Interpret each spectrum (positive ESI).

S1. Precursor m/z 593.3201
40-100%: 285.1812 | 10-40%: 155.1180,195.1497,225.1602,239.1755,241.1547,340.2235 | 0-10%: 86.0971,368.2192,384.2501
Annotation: Tentative composition C29H45N4O9+. Observed at 5.2 min.
Assigned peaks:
  384.2501 C19H34N3O5+
  368.2192 C18H30N3O5+
  340.2235 C17H30N3O4+
  285.1812 C14H25N2O4+
  241.1547 C12H21N2O3+
  239.1755 C13H23N2O2+
  225.1602 C12H21N2O2+
  195.1497 C11H19N2O+
  155.1180 C8H15N2O+
  86.0971 C5H12N+

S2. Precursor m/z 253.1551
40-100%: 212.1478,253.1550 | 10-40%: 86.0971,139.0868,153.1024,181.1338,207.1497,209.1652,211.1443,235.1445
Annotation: Tentative composition C13H21N2O3+. Another ion of the same compound would help confirm this. Observed at 4.9 min.
Assigned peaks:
  253.1550 precursor
  235.1445 C13H19N2O2+ loss of H2O
  211.1443 C11H19N2O2+ loss of C2H2O
  209.1652 C12H21N2O+ loss of CO2
  207.1497 C12H19N2O+ loss of CH2O2
  181.1338 C10H17N2O+ loss of C3H4O2
  153.1024 C8H13N2O+
  139.0868 C7H11N2O+
  86.0971 C5H12N+

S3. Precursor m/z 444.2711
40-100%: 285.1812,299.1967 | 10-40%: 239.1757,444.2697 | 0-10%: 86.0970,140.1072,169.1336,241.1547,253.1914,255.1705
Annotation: C21H38N3O7+; most likely C21H37N3O7 as [M+H]+. No structure assigned. Class: Carboxylic acids and derivatives. Observed at 5.4 min.
Assigned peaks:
  444.2697 precursor
  299.1967 C15H27N2O4+
  285.1812 C14H25N2O4+
  255.1705 C13H23N2O3+
  253.1914 C14H25N2O2+
  241.1547 C12H21N2O3+
  239.1757 C13H23N2O2+
  169.1336 C9H17N2O+
  140.1072 C8H14NO+
  86.0970 C5H12N+

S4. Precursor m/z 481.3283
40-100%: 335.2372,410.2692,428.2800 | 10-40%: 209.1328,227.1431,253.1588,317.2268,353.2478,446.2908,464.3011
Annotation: Tentatively 7-oxo-glycodeoxycholate, CC(CCC(=O)NCC(=O)O)C1CCC2C3C(=O)CC4CC(O)CCC4(C)C3CC(O)C12C (C26H41NO6, [M+NH4]+). Class: Steroids and steroid derivatives. Observed at 5.3 min.
Chance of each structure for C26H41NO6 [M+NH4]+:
  0.60 7-oxo-glycodeoxycholate, CC(CCC(=O)NCC(=O)O)C1CCC2C3C(=O)CC4CC(O)CCC4(C)C3CC(O)C12C
  0.40 none of these
Assigned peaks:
  464.3011 C26H42NO6+ loss of NH3
  446.2908 C26H40NO5+ loss of H2O + NH3
  428.2800 C26H38NO4+ loss of 2 H2O + NH3
  410.2692 C26H36NO3+ loss of H9NO3
  353.2478 C24H33O2+
  335.2372 C24H31O+
  317.2268 C24H29+
  253.1588 C18H21O+
  227.1431 C16H19O+
  209.1328 C16H17+

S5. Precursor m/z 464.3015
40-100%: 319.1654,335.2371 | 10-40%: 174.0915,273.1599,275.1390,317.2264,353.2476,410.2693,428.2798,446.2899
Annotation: Tentative composition C26H42NO6+. Observed at 5.1 min.
Assigned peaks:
  446.2899 C26H40NO5+ loss of H2O
  428.2798 C26H38NO4+ loss of 2 H2O
  410.2693 C26H36NO3+ loss of 3 H2O
  353.2476 C24H33O2+
  335.2371 C24H31O+
  317.2264 C24H29+
  174.0915 C11H12NO+

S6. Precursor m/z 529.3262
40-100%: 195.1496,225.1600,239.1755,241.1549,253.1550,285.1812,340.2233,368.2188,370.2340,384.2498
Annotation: No formula scored well. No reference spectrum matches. Observed at 5.2 min.

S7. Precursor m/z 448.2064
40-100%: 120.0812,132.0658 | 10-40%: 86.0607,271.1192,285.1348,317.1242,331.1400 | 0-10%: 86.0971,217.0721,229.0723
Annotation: Tentative composition C20H31N3NaO7+. Another ion of the same compound would help confirm this. Observed at 4.9 min.
Assigned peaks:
  331.1400 C16H22NNaO5+•
  317.1242 C15H20NNaO5+•
  285.1348 C14H21O6+
  271.1192 C13H19O6+
  132.0658 C5H10NO3+
  120.0812 C8H10N+
  86.0971 C5H12N+
  86.0607 C4H8NO+

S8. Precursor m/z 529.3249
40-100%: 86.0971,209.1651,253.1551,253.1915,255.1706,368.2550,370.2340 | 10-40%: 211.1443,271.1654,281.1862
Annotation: Small ions: 86.0971 C5H12N+. Possible markers: 86.0971 (leucine or isoleucine immonium). No formula scored well. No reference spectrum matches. Observed at 5.2 min.

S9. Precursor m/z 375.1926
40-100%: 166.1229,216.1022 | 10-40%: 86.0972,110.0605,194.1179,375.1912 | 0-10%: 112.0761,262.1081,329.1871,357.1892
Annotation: C20H27N2O5+; most likely C20H26N2O5 as [M+H]+. No structure assigned. Observed at 4.8 min.
Assigned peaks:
  375.1912 precursor
  329.1871 C19H25N2O3+ loss of CH2O2
  262.1081 C14H16NO4+
  216.1022 C13H14NO2+
  194.1179 C11H16NO2+
  166.1229 C10H16NO+
  112.0761 C6H10NO+
  110.0605 C6H8NO+
  86.0972 C5H12N+

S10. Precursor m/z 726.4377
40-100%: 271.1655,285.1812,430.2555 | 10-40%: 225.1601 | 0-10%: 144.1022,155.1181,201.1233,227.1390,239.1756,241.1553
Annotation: Small ions: 155.1181 C8H15N2O+, 144.1022 C7H14NO2+. No formula scored well. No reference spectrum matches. Observed at 5.0 min.

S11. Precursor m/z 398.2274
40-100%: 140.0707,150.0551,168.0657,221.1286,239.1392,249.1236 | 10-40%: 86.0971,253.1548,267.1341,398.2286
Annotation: Tentative composition C19H32N3O6+. Observed at 4.7 min.
Assigned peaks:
  398.2286 precursor
  267.1341 C13H19N2O4+
  253.1548 C13H21N2O3+
  249.1236 C13H17N2O3+
  239.1392 C12H19N2O3+
  221.1286 C12H17N2O2+
  168.0657 C8H10NO3+
  150.0551 C8H8NO2+
  140.0707 C7H10NO2+
  86.0971 C5H12N+

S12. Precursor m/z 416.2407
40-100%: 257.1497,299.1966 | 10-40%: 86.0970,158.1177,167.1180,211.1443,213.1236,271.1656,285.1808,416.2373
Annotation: C19H34N3O7+; most likely C19H33N3O7 as [M+H]+. No structure assigned. This scan alone may not settle the call. Observed at 4.8 min.
Assigned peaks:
  416.2373 precursor
  299.1966 C15H27N2O4+
  285.1808 C14H25N2O4+
  271.1656 C13H23N2O4+
  257.1497 C12H21N2O4+
  213.1236 C10H17N2O3+
  211.1443 C11H19N2O2+
  167.1180 C9H15N2O+
  158.1177 C8H16NO2+
  86.0970 C5H12N+

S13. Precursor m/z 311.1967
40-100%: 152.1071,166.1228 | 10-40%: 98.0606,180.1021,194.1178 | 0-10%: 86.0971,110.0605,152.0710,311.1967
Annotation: C16H27N2O4+; most likely C16H26N2O4 as [M+H]+. No structure assigned. Class: Carboxylic acids and derivatives. Observed at 4.8 min.
Assigned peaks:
  311.1967 precursor
  194.1178 C11H16NO2+
  180.1021 C10H14NO2+
  166.1228 C10H16NO+
  152.1071 C9H14NO+
  110.0605 C6H8NO+
  98.0606 C5H8NO+

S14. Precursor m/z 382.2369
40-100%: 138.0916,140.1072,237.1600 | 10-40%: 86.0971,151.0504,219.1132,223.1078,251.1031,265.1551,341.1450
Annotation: Small ions: 140.1072 C8H14NO+, 138.0916 C8H12NO+, 86.0971 C5H12N+. Possible markers: 86.0971 (leucine or isoleucine immonium). No formula scored well. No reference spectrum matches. Observed at 4.9 min.

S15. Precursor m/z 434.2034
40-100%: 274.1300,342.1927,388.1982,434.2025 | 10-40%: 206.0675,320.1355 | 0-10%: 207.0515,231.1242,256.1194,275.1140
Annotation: Precursor loses CH2O2 to 388.1982. No formula scored well. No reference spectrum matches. Observed at 4.9 min.

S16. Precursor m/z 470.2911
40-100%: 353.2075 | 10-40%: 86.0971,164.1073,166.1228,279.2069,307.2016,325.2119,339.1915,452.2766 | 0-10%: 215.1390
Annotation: Small ions: 164.1073 C10H14NO+, 86.0971 C5H12N+. Possible markers: 86.0971 (leucine or isoleucine immonium). No formula scored well. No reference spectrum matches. Observed at 5.1 min.

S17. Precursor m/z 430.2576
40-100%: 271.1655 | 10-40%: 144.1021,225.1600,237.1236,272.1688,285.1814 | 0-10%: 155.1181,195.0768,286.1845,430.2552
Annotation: C20H36N3O7+; most likely C20H35N3O7 as [M+H]+. No structure assigned. Class: Carboxylic acids and derivatives. Observed at 5.3 min.
Assigned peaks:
  430.2552 precursor
  285.1814 C14H25N2O4+
  271.1655 C13H23N2O4+
  237.1236 C12H17N2O3+
  225.1600 C12H21N2O2+
  195.0768 C9H11N2O3+
  155.1181 C8H15N2O+
  144.1021 C7H14NO2+

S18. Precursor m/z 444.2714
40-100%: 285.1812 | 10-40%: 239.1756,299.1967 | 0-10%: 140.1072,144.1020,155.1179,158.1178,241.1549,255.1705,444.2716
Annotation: C21H38N3O7+; most likely C21H37N3O7 as [M+H]+. No structure assigned. Class: Carboxylic acids and derivatives. Observed at 5.3 min.
Assigned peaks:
  444.2716 precursor
  299.1967 C15H27N2O4+
  285.1812 C14H25N2O4+
  255.1705 C13H23N2O3+
  241.1549 C12H21N2O3+
  239.1756 C13H23N2O2+
  158.1178 C8H16NO2+
  155.1179 C8H15N2O+
  144.1020 C7H14NO2+
  140.1072 C8H14NO+

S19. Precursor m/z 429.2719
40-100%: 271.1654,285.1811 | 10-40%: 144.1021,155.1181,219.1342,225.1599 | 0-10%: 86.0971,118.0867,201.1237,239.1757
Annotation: Tentative composition C20H37N4O6+. This scan alone may not settle the call. Observed at 4.8 min.
Assigned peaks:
  285.1811 C14H25N2O4+
  271.1654 C13H23N2O4+
  239.1757 C13H23N2O2+
  225.1599 C12H21N2O2+
  219.1342 C9H19N2O4+
  201.1237 C9H17N2O3+
  155.1181 C8H15N2O+
  144.1021 C7H14NO2+
  118.0867 C5H12NO2+
  86.0971 C5H12N+

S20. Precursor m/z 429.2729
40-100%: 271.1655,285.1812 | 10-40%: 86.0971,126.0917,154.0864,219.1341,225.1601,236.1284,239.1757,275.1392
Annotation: Tentative composition C20H37N4O6+. This scan alone may not settle the call. Observed at 4.7 min.
Assigned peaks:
  285.1812 C14H25N2O4+
  271.1655 C13H23N2O4+
  239.1757 C13H23N2O2+
  236.1284 C13H18NO3+
  225.1601 C12H21N2O2+
  219.1341 C9H19N2O4+
  154.0864 C8H12NO2+
  126.0917 C7H12NO+
  86.0971 C5H12N+

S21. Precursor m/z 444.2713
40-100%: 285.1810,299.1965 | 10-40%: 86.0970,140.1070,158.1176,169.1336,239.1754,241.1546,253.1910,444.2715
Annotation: C21H38N3O7+; most likely C21H37N3O7 as [M+H]+. No structure assigned. Class: Carboxylic acids and derivatives. Observed at 5.2 min.
Assigned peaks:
  444.2715 precursor
  299.1965 C15H27N2O4+
  285.1810 C14H25N2O4+
  253.1910 C14H25N2O2+
  241.1546 C12H21N2O3+
  239.1754 C13H23N2O2+
  169.1336 C9H17N2O+
  158.1176 C8H16NO2+
  140.1070 C8H14NO+
  86.0970 C5H12N+

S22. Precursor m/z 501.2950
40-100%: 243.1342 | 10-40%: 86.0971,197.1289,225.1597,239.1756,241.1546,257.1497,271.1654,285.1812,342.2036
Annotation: Small ions: 86.0971 C5H12N+. Possible markers: 86.0971 (leucine or isoleucine immonium). Formula candidates: C28H41N2O6+, score 0.08. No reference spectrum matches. Observed at 4.9 min.

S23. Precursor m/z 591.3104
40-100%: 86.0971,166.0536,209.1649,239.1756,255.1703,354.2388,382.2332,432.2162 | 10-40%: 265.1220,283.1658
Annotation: Small ions: 86.0971 C5H12N+. Possible markers: 86.0971 (leucine or isoleucine immonium). Formula candidates: C31H47N2O7S+, score 0.11. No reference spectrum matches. Observed at 4.8 min.

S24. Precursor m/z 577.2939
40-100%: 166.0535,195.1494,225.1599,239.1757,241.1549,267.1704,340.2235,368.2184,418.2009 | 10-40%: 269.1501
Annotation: No formula scored well. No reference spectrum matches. Observed at 5.2 min.

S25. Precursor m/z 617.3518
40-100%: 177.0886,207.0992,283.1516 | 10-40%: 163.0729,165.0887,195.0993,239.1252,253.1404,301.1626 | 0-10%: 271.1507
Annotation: Tentative composition C23H45N12O8+. Observed at 5.3 min.
Chance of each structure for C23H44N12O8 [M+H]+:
  0.21 COCN(COC)c1nc(NCNc2nc(N(COC)COC)nc(N(COC)COC)n2)nc(N(COC)COC)n1
  0.79 none of these
Assigned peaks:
  207.0992 C8H11N6O+
  195.0993 C7H11N6O+
  177.0886 C7H9N6+
  165.0887 C6H9N6+
  163.0729 C6H7N6+

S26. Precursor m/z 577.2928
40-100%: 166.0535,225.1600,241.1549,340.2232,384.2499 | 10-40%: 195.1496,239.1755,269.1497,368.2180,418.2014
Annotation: No formula scored well. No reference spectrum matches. Observed at 4.9 min.

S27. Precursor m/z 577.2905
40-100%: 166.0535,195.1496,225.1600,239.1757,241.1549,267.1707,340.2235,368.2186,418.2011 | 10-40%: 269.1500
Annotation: No formula scored well. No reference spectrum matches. Observed at 5.2 min.

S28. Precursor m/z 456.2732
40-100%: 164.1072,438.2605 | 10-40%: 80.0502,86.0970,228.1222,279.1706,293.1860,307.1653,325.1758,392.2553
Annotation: Tentative composition C22H38N3O7+. This scan alone may not settle the call. Observed at 4.9 min.
Assigned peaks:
  438.2605 C22H36N3O6+ loss of H2O
  392.2553 C21H34N3O4+ loss of CH2O2 + H2O
  325.1758 C16H25N2O5+
  307.1653 C16H23N2O4+
  293.1860 C16H25N2O3+
  279.1706 C15H23N2O3+
  228.1222 C11H18NO4+
  164.1072 C10H14NO+
  86.0970 C5H12N+
  80.0502 C5H6N+

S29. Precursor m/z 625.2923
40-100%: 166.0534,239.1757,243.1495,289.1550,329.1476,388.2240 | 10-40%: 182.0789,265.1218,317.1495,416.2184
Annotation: Formula candidates: C37H41N2O7+, score 0.08. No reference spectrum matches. Observed at 4.9 min.

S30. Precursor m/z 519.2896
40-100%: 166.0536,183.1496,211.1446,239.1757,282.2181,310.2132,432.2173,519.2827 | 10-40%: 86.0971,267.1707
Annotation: Small ions: 86.0971 C5H12N+. Possible markers: 86.0971 (leucine or isoleucine immonium). No formula scored well. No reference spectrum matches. Observed at 4.7 min.

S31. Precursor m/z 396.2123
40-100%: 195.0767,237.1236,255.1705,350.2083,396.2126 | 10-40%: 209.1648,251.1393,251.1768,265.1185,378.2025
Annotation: C19H30N3O6+; most likely C19H29N3O6 as [M+H]+. No structure assigned. This scan alone may not settle the call. Observed at 5.0 min.
Assigned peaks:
  396.2126 precursor
  378.2025 C19H28N3O5+ loss of H2O
  350.2083 C18H28N3O4+ loss of CH2O2
  265.1185 C13H17N2O4+
  255.1705 C13H23N2O3+
  251.1768 C14H23N2O2+
  251.1393 C13H19N2O3+
  237.1236 C12H17N2O3+
  209.1648 C12H21N2O+
  195.0767 C9H11N2O3+

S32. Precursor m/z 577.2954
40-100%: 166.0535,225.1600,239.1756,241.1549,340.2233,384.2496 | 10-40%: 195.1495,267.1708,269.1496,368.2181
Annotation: Formula candidates: C30H45N2O7S+, score 0.11. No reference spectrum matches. Observed at 4.9 min.

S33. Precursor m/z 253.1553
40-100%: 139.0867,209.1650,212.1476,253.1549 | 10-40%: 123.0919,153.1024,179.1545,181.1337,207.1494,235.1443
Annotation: Tentative composition C13H21N2O3+. Another ion of the same compound would help confirm this. Observed at 4.8 min.
Assigned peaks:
  253.1549 precursor
  235.1443 C13H19N2O2+ loss of H2O
  209.1650 C12H21N2O+ loss of CO2
  207.1494 C12H19N2O+ loss of CH2O2
  181.1337 C10H17N2O+ loss of C3H4O2
  179.1545 C11H19N2+ loss of C2H2O3
  153.1024 C8H13N2O+
  139.0867 C7H11N2O+
  123.0919 C7H11N2+

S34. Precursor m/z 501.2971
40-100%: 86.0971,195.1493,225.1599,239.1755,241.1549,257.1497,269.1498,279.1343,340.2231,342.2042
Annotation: Small ions: 86.0971 C5H12N+. Possible markers: 86.0971 (leucine or isoleucine immonium). Formula candidates: C28H41N2O6+, score 0.44. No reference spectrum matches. Observed at 4.8 min.

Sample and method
Sample origin: Alteromonas
MS platform: Q Exactive
Preparation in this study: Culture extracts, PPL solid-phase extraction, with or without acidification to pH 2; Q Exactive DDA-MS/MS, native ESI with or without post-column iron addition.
Medium: iron-supplemented medium
Genotype: wild type
Extract: PPL SPE, not acidified
Title: Altermonas Iron Limiting Media Metabolomic Profling
Keywords: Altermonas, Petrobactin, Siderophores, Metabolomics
